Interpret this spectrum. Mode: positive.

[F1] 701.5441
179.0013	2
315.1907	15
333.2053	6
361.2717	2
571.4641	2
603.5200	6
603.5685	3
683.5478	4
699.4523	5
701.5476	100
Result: The ion is C45H74NaO4+. This ion alone may not settle the call. Eluted at 556 s.

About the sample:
Organism listed for the study: Homo sapiens/Rattus norvegicus
This injection: method: QTOF positive mode
Study: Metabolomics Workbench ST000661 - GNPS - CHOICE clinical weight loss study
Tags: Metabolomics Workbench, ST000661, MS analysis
